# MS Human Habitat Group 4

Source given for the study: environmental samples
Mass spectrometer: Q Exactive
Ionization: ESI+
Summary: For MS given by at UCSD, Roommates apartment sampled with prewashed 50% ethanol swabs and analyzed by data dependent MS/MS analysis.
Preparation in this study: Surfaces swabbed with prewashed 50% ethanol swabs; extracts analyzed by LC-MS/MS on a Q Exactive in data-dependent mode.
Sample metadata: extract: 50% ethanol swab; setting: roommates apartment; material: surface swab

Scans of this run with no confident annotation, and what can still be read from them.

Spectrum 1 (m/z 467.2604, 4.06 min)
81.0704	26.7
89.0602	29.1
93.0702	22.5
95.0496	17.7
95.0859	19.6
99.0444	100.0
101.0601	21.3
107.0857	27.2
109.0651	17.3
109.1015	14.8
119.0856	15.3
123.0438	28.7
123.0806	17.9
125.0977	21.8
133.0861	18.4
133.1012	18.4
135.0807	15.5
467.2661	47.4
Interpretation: Small ions: 135.0807 C9H11O+, 123.0806 C8H11O+, 119.0856 C9H11+, 109.1015 C8H13+, 109.0651 C7H9O+, 107.0857 C8H11+, 101.0601 C5H9O2+, 99.0444 C5H7O2+, 95.0859 C7H11+, 95.0496 C6H7O+, 93.0702 C7H9+, 89.0602 C4H9O2+, 81.0704 C6H9+. Formula candidates: C20H39N2O10+ (score 0.12, explains 95%).

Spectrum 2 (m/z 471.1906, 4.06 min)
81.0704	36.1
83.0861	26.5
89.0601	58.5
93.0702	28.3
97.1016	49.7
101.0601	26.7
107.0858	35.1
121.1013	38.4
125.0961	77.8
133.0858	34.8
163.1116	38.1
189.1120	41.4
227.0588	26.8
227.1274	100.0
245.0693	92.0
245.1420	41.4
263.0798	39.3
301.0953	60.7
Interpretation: Small ions: 121.1013 C9H13+, 107.0858 C8H11+, 101.0601 C5H9O2+, 97.1016 C7H13+, 93.0702 C7H9+, 89.0601 C4H9O2+, 83.0861 C6H11+, 81.0704 C6H9+.

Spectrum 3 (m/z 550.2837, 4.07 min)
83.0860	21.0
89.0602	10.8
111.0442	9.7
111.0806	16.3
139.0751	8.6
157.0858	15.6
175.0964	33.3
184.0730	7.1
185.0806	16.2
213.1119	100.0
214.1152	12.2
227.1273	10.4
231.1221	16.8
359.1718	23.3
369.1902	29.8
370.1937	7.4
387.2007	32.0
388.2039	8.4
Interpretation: Small ions: 111.0806 C7H11O+, 111.0442 C6H7O2+, 89.0602 C4H9O2+, 83.0860 C6H11+.

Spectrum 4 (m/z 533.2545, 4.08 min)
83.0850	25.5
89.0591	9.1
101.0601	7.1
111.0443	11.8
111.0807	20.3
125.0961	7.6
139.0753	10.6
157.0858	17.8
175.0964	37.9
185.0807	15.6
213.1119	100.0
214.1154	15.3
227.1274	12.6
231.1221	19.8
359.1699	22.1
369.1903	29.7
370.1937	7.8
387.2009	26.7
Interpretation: Small ions: 111.0807 C7H11O+, 111.0443 C6H7O2+, 101.0601 C5H9O2+, 89.0591 C4H9O2+, 83.0850 C6H11+. Formula candidates: C20H41N2O14+ (score 0.33, explains 95%).

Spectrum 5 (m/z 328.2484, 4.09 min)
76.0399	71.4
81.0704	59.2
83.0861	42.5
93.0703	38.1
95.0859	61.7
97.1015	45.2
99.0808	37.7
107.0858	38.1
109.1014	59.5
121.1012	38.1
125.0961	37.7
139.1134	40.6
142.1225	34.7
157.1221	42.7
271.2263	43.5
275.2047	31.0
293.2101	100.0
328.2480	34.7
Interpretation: Likely formula C18H33NO4 ([M+H]+, ion C18H34NO4+). Likely class: Carboxylic acids and derivatives.
Peaks:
  328.2480 C18H34NO4+ precursor
  271.2263 C16H31O3+ loss of C2H3NO
  157.1221 C9H17O2+
  142.1225 C8H16NO+
  121.1012 C9H13+
  109.1014 C8H13+
  107.0858 C8H11+
  99.0808 C6H11O+
  97.1015 C7H13+
  95.0859 C7H11+
  93.0703 C7H9+
  83.0861 C6H11+
  81.0704 C6H9+
  76.0399 C2H6NO2+

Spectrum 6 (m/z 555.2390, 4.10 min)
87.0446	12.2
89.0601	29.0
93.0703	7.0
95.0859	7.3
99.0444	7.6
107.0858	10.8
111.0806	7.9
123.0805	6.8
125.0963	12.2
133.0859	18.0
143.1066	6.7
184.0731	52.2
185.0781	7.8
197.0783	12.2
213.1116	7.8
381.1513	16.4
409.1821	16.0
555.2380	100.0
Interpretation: Neutral losses: C6H10O4 to 409.1821. Small ions: 143.1066 C8H15O2+, 123.0805 C8H11O+, 111.0806 C7H11O+, 107.0858 C8H11+, 99.0444 C5H7O2+, 95.0859 C7H11+, 93.0703 C7H9+, 89.0601 C4H9O2+, 87.0446 C4H7O2+. Formula candidates: C25H40NaO12+ (score 0.14, explains 96%).

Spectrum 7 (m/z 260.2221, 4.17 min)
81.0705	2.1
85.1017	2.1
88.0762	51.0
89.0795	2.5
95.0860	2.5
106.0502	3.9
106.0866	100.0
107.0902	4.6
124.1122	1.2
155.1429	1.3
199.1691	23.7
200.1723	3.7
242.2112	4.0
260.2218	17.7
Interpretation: Likely N,N-bis(2-hydroxyethyl)decanamide, CCCCCCCCCC(=O)N(CCO)CCO (C14H29NO3, [M+H]+). Likely class: Fatty Acyls.
Chance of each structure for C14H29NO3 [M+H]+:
  0.77 N,N-bis(2-hydroxyethyl)decanamide, CCCCCCCCCC(=O)N(CCO)CCO
  0.23 none of these
Peaks:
  260.2218 C14H30NO3+ precursor
  199.1691 C12H23O2+ loss of C2H7NO
  106.0866 C4H12NO2+ (*N(CCO)CCO)
  88.0762 C4H10NO+

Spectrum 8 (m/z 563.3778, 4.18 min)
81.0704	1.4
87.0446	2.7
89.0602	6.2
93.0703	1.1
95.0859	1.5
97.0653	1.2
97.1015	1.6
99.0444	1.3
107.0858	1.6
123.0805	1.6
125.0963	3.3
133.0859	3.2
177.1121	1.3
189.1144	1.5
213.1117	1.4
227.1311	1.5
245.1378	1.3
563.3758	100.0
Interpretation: Formula candidates: C29H55O10+ (score 0.72, explains 91%). Top candidate: [M+H]+ of C29H54O10. Assuming C29H55O10+: main product ions: 245.1378 C12H21O5+, 213.1117 C11H17O4+, 177.1121 C8H17O4+, 123.0805 C8H11O+, 107.0858 C8H11+, 99.0444 C5H7O2+, 97.1015 C7H13+, 97.0653 C6H9O+, 95.0859 C7H11+, 93.0703 C7H9+, 89.0602 C4H9O2+, 87.0446 C4H7O2+, 81.0704 C6H9+.

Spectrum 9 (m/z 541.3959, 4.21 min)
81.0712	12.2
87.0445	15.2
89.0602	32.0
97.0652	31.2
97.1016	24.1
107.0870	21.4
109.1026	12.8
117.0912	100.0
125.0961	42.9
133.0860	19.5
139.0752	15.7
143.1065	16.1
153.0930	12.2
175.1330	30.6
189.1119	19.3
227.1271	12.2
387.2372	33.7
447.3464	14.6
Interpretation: [M+H]+ of C27H56O10; a weak lead is PPG (9), CC(O)COC(C)COC(C)COC(C)COC(C)COC(C)COC(C)COC(C)COC(C)CO or something close to it.
Chance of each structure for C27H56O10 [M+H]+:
  0.33 PPG (9), CC(O)COC(C)COC(C)COC(C)COC(C)COC(C)COC(C)COC(C)COC(C)CO
  0.67 none of these
Peaks:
  227.1271 C12H19O4+
  189.1119 C9H17O4+
  175.1330 C9H19O3+
  143.1065 C8H15O2+
  139.0752 C8H11O2+
  117.0912 C6H13O2+
  97.1016 C7H13+
  97.0652 C6H9O+
  89.0602 C4H9O2+
  87.0445 C4H7O2+

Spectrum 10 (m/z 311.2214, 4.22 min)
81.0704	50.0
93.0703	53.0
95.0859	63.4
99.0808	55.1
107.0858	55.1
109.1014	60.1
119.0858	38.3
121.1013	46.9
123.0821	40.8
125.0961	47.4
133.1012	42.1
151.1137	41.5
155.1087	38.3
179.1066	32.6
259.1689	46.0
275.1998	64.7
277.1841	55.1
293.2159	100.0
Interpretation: Ion formula C18H31O4+; adduct and structure open. Likely class: Fatty Acyls.
Peaks:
  275.1998 C18H27O2+ loss of 2 H2O
  259.1689 C17H23O2+ loss of CH8O2
  179.1066 C11H15O2+
  121.1013 C9H13+
  119.0858 C9H11+
  109.1014 C8H13+
  107.0858 C8H11+
  99.0808 C6H11O+
  95.0859 C7H11+
  93.0703 C7H9+
  81.0704 C6H9+

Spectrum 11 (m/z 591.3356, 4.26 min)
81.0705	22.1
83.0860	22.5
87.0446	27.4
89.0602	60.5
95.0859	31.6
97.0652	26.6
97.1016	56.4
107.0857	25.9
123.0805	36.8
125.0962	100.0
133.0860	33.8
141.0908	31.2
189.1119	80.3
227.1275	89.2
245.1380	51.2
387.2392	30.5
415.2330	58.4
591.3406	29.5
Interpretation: Small ions: 123.0805 C8H11O+, 107.0857 C8H11+, 97.1016 C7H13+, 97.0652 C6H9O+, 95.0859 C7H11+, 89.0602 C4H9O2+, 87.0446 C4H7O2+, 83.0860 C6H11+, 81.0705 C6H9+. Formula candidates: C29H51O12+ (score 0.30, explains 100%).

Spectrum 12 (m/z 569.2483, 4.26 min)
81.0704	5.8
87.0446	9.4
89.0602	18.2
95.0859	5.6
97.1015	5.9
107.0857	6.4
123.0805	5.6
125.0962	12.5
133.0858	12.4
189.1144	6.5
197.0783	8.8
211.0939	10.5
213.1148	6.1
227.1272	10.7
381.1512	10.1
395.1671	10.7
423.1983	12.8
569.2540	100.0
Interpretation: Small ions: 123.0805 C8H11O+, 107.0857 C8H11+, 97.1015 C7H13+, 95.0859 C7H11+, 89.0602 C4H9O2+, 87.0446 C4H7O2+, 81.0704 C6H9+.

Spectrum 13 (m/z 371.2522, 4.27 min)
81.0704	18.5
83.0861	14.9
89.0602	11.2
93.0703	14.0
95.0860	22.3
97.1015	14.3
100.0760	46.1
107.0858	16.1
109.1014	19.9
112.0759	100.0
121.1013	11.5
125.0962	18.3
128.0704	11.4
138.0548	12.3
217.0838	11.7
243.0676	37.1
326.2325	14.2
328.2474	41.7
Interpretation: Neutral losses: HNCO to 328.2474, CH3NO to 326.2325. Formula candidates: C19H35N2O5+ (score 0.68, explains 89%). Top candidate: [M+H]+ of C19H34N2O5. Assuming C19H35N2O5+: assigned ions: 328.2474 C18H34NO4+, 326.2325 C18H32NO4+, 138.0548 C7H8NO2+, 128.0704 C6H10NO2+, 121.1013 C9H13+, 112.0759 C6H10NO+, 109.1014 C8H13+, 107.0858 C8H11+, 100.0760 C5H10NO+, 97.1015 C7H13+, 95.0860 C7H11+, 93.0703 C7H9+, 83.0861 C6H11+, 81.0704 C6H9+.

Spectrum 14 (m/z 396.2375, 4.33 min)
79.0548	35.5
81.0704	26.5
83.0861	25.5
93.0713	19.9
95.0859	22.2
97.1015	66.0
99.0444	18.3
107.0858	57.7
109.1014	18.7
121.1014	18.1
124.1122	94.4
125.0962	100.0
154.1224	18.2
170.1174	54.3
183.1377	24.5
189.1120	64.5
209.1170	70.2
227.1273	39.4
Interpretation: Formula candidates: C21H34NO6+ (score 0.85, explains 93%). Assuming C21H34NO6+: peaks explained: 227.1273 C12H19O4+, 209.1170 C12H17O3+, 189.1120 C9H17O4+, 183.1377 C11H19O2+, 170.1174 C9H16NO2+, 154.1224 C9H16NO+, 121.1014 C9H13+, 109.1014 C8H13+, 107.0858 C8H11+, 99.0444 C5H7O2+, 97.1015 C7H13+, 95.0859 C7H11+, 83.0861 C6H11+, 81.0704 C6H9+, 79.0548 C6H7+.

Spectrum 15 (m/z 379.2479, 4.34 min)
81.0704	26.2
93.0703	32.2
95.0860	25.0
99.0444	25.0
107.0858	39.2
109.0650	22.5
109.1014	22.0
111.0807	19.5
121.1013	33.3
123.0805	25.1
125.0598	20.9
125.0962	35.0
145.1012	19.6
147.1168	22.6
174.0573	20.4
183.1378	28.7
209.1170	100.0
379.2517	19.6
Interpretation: Likely formula C22H34O5 ([M+H]+, ion C22H35O5+).
Peaks:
  379.2517 C22H35O5+ precursor
  209.1170 C12H17O3+
  183.1378 C11H19O2+
  147.1168 C11H15+
  145.1012 C11H13+
  125.0598 C7H9O2+
  123.0805 C8H11O+
  121.1013 C9H13+
  111.0807 C7H11O+
  109.1014 C8H13+
  109.0650 C7H9O+
  107.0858 C8H11+
  99.0444 C5H7O2+
  95.0860 C7H11+
  93.0703 C7H9+
  81.0704 C6H9+

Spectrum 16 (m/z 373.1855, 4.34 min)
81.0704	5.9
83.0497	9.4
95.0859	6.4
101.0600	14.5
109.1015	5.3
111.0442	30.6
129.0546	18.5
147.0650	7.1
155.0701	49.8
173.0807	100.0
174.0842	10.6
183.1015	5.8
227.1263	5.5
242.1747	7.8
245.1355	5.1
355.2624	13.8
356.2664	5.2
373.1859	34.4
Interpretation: Formula candidates: C18H29O8+ (score 0.70, explains 73%). Top candidate: [M+H]+ of C18H28O8. Assuming C18H29O8+: fragment formulas: 183.1015 C10H15O3+, 173.0807 C8H13O4+, 155.0701 C8H11O3+, 147.0650 C6H11O4+, 129.0546 C6H9O3+, 111.0442 C6H7O2+, 109.1015 C8H13+, 101.0600 C5H9O2+, 95.0859 C7H11+, 83.0497 C5H7O+, 81.0704 C6H9+.

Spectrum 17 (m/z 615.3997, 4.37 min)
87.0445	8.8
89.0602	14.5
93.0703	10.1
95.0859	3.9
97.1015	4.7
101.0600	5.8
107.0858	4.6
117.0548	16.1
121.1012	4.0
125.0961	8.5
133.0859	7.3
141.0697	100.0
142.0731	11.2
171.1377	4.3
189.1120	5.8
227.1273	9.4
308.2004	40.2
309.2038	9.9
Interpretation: Small ions: 141.0697 C11H9+, 117.0548 C5H9O3+, 101.0600 C5H9O2+, 93.0703 C7H9+, 89.0602 C4H9O2+, 87.0445 C4H7O2+. Formula candidates: C35H55N2O7+ (score 0.50, explains 95%).

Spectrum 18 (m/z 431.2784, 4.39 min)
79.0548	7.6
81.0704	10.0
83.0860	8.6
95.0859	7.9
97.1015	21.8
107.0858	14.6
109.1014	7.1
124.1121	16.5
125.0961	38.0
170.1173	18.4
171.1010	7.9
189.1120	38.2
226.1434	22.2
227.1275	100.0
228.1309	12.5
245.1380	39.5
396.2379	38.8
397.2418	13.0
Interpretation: Small ions: 124.1121 C8H14N+, 109.1014 C8H13+, 107.0858 C8H11+, 97.1015 C7H13+, 95.0859 C7H11+, 83.0860 C6H11+, 81.0704 C6H9+, 79.0548 C6H7+.

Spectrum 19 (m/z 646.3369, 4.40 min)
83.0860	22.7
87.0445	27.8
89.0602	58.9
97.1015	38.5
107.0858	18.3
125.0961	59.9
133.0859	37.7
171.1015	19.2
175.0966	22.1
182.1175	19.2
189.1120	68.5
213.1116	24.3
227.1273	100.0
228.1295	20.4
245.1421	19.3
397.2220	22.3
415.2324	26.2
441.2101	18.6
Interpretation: Small ions: 107.0858 C8H11+, 97.1015 C7H13+, 89.0602 C4H9O2+, 87.0445 C4H7O2+, 83.0860 C6H11+. Formula candidates: C38H48NO8+ (score 0.30, explains 88%).

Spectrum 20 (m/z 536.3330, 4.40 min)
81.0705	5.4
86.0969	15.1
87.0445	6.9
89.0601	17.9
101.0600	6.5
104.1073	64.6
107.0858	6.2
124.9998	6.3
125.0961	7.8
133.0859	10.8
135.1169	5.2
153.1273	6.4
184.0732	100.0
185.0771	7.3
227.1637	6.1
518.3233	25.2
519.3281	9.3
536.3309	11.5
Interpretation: Tentatively the lipid LPC 18:2;O (C26H50NO8P, [M+H]+).
Peaks:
  536.3309 C26H51NO8P+ precursor
  518.3233 C26H49NO7P+ loss of H2O
  227.1637 C13H23O3+
  184.0732 C5H15NO4P+
  153.1273 C10H17O+
  135.1169 C10H15+
  124.9998 C2H6O4P+
  107.0858 C8H11+
  104.1073 C5H14NO+
  101.0600 C5H9O2+
  89.0601 C4H9O2+
  87.0445 C4H7O2+
  86.0969 C5H12N+
  81.0705 C6H9+

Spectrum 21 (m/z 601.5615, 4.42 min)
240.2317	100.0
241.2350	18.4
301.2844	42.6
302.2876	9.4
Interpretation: Best ion formula, uncertain: C34H73N4O4+.
Chance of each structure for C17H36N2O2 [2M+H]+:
  0.30 lauramidopropyl dimethylamine oxide, CCCCCCCCCCCC(=O)NCCC[N+](C)(C)[O-]
  0.70 none of these
Peaks:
  301.2844 C17H37N2O2+
  240.2317 C15H30NO+

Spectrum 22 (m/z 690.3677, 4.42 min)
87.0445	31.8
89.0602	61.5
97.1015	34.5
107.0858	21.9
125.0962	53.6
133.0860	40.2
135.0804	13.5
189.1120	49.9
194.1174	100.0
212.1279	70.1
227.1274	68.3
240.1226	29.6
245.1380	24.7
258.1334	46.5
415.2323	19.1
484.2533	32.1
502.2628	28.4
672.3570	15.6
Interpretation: Neutral losses: H2O to 672.3570. Formula candidates: C33H56NO14+ (score 0.77, explains 100%). Assuming C33H56NO14+: peaks explained: 672.3570 C33H54NO13+, 484.2533 C24H38NO9+, 415.2323 C21H35O8+, 258.1334 C12H20NO5+, 245.1380 C12H21O5+, 240.1226 C12H18NO4+, 227.1274 C12H19O4+, 212.1279 C11H18NO3+, 194.1174 C11H16NO2+, 189.1120 C9H17O4+, 135.0804 C9H11O+, 107.0858 C8H11+, 97.1015 C7H13+, 89.0602 C4H9O2+, 87.0445 C4H7O2+.

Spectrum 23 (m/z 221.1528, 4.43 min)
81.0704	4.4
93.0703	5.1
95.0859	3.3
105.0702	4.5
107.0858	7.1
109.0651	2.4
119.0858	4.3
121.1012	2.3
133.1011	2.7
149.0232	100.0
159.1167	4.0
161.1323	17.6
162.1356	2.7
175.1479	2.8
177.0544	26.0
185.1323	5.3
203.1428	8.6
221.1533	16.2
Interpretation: Likely formula C14H20O2 ([M+H]+, ion C14H21O2+). Some main peaks are unassigned, so the spectrum may be mixed.

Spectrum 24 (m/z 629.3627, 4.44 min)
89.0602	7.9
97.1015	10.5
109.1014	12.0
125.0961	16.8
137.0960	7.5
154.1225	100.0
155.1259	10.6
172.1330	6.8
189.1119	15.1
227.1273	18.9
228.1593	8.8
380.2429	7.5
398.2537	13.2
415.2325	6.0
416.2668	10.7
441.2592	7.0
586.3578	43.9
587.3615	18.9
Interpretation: Likely formula C31H52N2O11 ([M+H]+, ion C31H53N2O11+).
Peaks:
  586.3578 C30H52NO10+ loss of HNCO
  441.2592 C22H37N2O7+
  416.2668 C24H36N2O4+•
  415.2325 C21H35O8+
  398.2537 C21H36NO6+
  380.2429 C21H34NO5+
  228.1593 C12H22NO3+
  227.1273 C12H19O4+
  189.1119 C9H17O4+
  172.1330 C9H18NO2+
  154.1225 C9H16NO+
  137.0960 C9H13O+
  109.1014 C8H13+
  97.1015 C7H13+
  89.0602 C4H9O2+

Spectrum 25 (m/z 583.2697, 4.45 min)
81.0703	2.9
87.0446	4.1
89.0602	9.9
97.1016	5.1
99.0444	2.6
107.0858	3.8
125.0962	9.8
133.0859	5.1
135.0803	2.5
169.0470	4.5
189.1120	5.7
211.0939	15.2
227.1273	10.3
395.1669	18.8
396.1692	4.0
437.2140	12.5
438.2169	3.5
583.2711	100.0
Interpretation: Best ion formula, uncertain: C27H44NaO12+. Another ion of the same compound would help confirm this.
Peaks:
  583.2711 C27H44NaO12+ precursor
  437.2140 C21H34NaO8+
  395.1669 C18H28NaO8+
  227.1273 C12H19O4+
  211.0939 C9H16NaO4+
  189.1120 C9H17O4+
  169.0470 C6H10NaO4+
  135.0803 C9H11O+
  107.0858 C8H11+
  99.0444 C5H7O2+
  97.1016 C7H13+
  89.0602 C4H9O2+
  87.0446 C4H7O2+
  81.0703 C6H9+
